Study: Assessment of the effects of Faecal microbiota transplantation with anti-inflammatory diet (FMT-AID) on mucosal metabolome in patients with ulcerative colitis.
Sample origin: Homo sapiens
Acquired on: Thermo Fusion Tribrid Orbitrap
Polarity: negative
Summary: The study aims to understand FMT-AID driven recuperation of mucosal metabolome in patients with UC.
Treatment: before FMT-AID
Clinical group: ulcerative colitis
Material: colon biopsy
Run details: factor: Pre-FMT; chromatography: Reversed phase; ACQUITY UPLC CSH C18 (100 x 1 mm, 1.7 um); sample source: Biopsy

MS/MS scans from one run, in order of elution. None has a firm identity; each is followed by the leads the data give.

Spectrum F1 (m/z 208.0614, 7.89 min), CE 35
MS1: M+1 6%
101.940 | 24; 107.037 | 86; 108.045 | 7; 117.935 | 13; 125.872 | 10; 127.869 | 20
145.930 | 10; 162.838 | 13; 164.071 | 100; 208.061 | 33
Precursor loses CO2 to 164.071. Formula candidates: C10H10NO4- (score 0.81, explains 33%). The first would be C10H11NO4 as [M-H]-. Under C10H10NO4-: main product ions: 164.071 C9H10NO2-, 108.045 C6H6NO-.

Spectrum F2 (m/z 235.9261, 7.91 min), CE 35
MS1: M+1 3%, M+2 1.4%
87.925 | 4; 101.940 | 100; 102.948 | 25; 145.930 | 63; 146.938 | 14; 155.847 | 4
Likely inorganic or metal-containing ion.

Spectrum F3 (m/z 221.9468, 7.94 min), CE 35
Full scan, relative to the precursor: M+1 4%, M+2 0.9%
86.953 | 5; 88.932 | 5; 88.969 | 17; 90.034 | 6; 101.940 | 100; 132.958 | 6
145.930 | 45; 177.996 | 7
Likely inorganic or metal-containing ion.

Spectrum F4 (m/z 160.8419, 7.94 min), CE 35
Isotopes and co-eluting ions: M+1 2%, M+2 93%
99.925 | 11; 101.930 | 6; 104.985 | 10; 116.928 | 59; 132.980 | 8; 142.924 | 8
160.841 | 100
Likely inorganic or metal-containing ion.

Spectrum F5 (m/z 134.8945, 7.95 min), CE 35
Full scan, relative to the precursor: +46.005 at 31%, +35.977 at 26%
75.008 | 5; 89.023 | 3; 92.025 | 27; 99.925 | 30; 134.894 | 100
Likely inorganic or metal-containing ion. A better scan would help confirm this.

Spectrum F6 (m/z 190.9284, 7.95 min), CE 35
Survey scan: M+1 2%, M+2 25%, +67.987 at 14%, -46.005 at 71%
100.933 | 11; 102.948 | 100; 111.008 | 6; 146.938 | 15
Likely inorganic or metal-containing ion.

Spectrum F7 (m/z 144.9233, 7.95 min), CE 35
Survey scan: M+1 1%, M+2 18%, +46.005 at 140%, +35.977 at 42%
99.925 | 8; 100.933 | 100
Likely inorganic or metal-containing ion.

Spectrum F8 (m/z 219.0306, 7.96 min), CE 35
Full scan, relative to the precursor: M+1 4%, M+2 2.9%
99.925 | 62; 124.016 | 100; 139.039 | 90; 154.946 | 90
Likely inorganic or metal-containing ion. A better scan would help confirm this.

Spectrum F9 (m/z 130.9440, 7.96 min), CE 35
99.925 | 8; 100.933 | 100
Likely inorganic or metal-containing ion.

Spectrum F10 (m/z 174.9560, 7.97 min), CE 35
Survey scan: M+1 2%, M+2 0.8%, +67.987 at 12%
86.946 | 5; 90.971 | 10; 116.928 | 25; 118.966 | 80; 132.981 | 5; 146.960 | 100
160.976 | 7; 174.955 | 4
Probably not a sample metabolite as such: calcium adduct ion, CaC3H3O6-.

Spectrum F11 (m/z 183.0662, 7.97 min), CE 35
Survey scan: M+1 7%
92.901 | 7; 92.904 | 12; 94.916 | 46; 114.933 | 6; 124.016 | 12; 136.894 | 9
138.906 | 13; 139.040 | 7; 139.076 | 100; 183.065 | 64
Tentative composition C9H11O4-.
Candidates for C9H12O4 [M-H]-, with the chance of each: bicyclo[2.2.1]heptane-2,3-dicarboxylic acid, O=C(O)C1C2CCC(C2)C1C(=O)O (14%); other (86%)
Annotated peaks: 183.065 C9H11O4- precursor; 139.076 C8H11O2- (CO2 lost); 139.040 C7H7O3- (C2H4O lost); 124.016 C6H4O3-•

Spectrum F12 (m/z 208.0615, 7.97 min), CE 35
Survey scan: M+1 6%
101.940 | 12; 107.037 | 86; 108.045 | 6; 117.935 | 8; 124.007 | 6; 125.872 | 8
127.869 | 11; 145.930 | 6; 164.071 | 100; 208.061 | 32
Precursor loses CO2 to 164.071. Formula candidates: C10H10NO4- (score 0.93, explains 40%). The first would be C10H11NO4 as [M-H]-. Under C10H10NO4-: fragments: 164.071 C9H10NO2-, 108.045 C6H6NO-.

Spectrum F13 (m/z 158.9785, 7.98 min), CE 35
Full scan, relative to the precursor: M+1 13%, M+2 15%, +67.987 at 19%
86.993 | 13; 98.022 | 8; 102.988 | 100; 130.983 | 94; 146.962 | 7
Probably not a sample metabolite as such: magnesium adduct ion, MgC3H3O6-.

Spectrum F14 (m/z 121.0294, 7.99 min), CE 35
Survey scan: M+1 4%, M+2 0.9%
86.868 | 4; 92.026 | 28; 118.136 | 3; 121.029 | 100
Tentative composition C7H5O2-.
Candidates for C7H6O2 [M-H]-, with the chance of each: 4-hydroxybenzaldehyde, O=Cc1ccc(O)cc1 (30%); other (70%)
Annotated peaks: 121.029 C7H5O2- precursor; 92.026 C6H4O-•

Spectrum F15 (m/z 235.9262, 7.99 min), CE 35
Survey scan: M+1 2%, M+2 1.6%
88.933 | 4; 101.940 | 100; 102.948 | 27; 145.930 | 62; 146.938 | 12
Likely inorganic or metal-containing ion.

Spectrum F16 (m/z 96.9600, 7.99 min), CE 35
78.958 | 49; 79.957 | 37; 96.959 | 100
Likely inorganic or metal-containing ion.

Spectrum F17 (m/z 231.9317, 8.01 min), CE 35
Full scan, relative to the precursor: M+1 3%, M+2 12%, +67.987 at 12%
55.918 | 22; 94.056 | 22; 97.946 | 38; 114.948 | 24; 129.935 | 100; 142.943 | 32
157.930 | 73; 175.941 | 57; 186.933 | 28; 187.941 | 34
Likely inorganic or metal-containing ion.

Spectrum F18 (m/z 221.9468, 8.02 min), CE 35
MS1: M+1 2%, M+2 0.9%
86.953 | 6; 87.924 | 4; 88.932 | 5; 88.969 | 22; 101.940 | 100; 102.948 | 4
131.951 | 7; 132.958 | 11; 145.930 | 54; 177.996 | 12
Likely inorganic or metal-containing ion.

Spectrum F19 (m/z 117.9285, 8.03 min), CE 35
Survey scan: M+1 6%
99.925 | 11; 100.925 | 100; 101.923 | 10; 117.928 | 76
Likely inorganic or metal-containing ion. A better scan would help confirm this.

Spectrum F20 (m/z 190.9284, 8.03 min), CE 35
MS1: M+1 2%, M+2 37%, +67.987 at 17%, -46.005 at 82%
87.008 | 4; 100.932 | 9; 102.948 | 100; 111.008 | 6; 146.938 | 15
Likely inorganic or metal-containing ion.

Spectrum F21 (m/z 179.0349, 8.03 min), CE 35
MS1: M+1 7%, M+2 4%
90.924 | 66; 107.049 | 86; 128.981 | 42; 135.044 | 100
Ion C9H7O4-, likely [M-H]- of C9H8O4; structure open.
Candidates for C9H8O4 [M-H]-, with the chance of each: 4-Hydroxyphenylpyruvate, O=C(O)C(=O)Cc1ccc(O)cc1 (6%); Cc1c(O)c(O)cc2c1C(=O)OC2 (in silico) (5%); Cc1c(O)cc(O)c2c1COC2=O (3%); other (86%)
Annotated peaks: 135.044 C8H7O2- (CO2 lost); 107.049 C7H7O- (C2O3 lost)

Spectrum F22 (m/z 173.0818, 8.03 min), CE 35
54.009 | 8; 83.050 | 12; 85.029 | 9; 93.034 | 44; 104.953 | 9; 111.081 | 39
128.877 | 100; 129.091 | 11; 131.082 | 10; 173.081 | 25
Ion formula C8H13O4-; adduct and structure open. The spectrum may be mixed.
Annotated peaks: 173.081 C8H13O4- precursor; 129.091 C7H13O2- (CO2 lost); 111.081 C7H11O- (CH2O3 lost); 93.034 C6H5O- (C2H8O3 lost); 85.029 C4H5O2- (C4H8O2 lost); 83.050 C5H7O- (C3H6O3 lost)

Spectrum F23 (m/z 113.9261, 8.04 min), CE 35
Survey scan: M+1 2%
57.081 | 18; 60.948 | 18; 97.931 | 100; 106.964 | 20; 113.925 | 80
Likely inorganic or metal-containing ion.

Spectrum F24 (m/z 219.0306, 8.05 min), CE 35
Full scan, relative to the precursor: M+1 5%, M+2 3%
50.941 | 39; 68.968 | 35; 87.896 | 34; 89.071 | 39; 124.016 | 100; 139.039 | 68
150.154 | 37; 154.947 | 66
Tentative composition C11H7O5-. Some main peaks are unassigned, so the spectrum may be mixed.

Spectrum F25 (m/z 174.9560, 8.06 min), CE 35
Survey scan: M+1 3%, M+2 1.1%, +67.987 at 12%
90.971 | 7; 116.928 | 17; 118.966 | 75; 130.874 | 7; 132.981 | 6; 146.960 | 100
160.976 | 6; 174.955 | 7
Probably not a sample metabolite as such: calcium adduct ion, CaC3H3O6-.

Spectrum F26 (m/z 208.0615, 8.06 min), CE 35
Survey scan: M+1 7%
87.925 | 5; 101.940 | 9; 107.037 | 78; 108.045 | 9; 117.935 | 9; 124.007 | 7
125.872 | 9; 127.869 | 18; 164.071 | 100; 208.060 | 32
Precursor loses CO2 to 164.071. Formula candidates: C10H10NO4- (score 0.94, explains 41%). The first would be C10H11NO4 as [M-H]-. Under C10H10NO4-: peaks explained: 164.071 C9H10NO2-, 108.045 C6H6NO-.

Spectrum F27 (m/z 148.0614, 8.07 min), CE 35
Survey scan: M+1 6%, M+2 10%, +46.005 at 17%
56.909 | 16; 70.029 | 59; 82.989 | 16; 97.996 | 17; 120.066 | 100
Tentative composition C5H10NO4-. A better scan would help confirm this.
Annotated peaks: 120.066 C4H10NO3- (CO lost); 70.029 C3H4NO- (C2H6O3 lost)

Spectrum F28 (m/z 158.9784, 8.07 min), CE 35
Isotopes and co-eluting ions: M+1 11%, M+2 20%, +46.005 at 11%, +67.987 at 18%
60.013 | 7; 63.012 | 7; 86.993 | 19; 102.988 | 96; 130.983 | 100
Probably not a sample metabolite as such: magnesium adduct ion, MgC3H3O6-.

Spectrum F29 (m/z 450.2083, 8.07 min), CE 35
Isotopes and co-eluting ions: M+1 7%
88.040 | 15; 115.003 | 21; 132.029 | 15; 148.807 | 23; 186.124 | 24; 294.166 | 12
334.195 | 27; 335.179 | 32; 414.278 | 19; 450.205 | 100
Ion formula C21H29N4O7-; adduct and structure open. The selected precursor is its M+1 isotope peak.

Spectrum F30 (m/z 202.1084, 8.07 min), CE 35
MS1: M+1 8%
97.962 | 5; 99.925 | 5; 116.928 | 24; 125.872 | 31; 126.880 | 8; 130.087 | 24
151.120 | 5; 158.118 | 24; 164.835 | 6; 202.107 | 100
Ion formula C9H16NO4-; adduct and structure open. A better scan would help confirm this.

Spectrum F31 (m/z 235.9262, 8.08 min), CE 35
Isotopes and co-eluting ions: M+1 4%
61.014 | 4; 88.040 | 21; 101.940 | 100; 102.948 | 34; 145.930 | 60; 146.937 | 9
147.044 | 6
Likely inorganic or metal-containing ion.

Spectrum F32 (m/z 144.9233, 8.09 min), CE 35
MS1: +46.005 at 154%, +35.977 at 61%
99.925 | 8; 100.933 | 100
Likely inorganic or metal-containing ion.

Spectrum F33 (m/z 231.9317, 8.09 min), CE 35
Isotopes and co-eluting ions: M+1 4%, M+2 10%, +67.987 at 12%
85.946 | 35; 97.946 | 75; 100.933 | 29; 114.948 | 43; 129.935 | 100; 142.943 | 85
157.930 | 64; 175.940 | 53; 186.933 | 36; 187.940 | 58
Likely inorganic or metal-containing ion.

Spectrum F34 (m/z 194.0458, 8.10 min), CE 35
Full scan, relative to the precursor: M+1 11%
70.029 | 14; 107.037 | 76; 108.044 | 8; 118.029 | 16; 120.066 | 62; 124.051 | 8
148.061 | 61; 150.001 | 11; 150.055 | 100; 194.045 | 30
Tentatively N-Acetyl Mesalazine, CC(=O)Nc1ccc(O)c(C(=O)O)c1 or a related isomer (C9H9NO4, [M-H]-). A better scan would help confirm this.
Candidates for C9H9NO4 [M-H]-, with the chance of each: N-Acetyl Mesalazine, CC(=O)Nc1ccc(O)c(C(=O)O)c1 (30%); 4-acetamidosalicylic acid, CC(=O)Nc1ccc(C(=O)O)c(O)c1 (4%); 3-[2-(hydroxyamino)phenyl]-3-oxopropanoic acid, O=C(O)CC(=O)c1ccccc1NO (3%); other (63%)
Annotated peaks: 194.045 C9H8NO4- precursor; 150.055 C8H8NO2- (CO2 lost); 118.029 C7H4NO- (C2H4O3 lost); 108.044 C6H6NO- (C3H2O3 lost); 107.037 C6H5NO-•; 70.029 C3H4NO- (C6H4O3 lost)
